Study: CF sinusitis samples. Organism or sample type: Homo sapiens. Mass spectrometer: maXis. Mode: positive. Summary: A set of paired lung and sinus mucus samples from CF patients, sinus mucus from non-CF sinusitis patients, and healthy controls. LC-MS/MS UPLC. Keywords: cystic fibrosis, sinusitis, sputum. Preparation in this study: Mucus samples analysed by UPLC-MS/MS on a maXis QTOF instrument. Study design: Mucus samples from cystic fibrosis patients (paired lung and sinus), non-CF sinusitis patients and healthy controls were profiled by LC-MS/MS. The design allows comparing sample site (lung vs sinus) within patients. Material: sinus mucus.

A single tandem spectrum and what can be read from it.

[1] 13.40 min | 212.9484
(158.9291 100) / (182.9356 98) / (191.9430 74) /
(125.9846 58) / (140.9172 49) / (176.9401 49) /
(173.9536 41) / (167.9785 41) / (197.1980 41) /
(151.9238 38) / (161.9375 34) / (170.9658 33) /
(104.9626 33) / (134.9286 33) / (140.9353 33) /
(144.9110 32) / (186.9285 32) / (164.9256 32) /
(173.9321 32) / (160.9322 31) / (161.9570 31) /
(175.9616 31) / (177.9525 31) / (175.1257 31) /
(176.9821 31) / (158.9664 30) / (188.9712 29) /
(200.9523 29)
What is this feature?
Reads as inorganic or metal-containing ion.
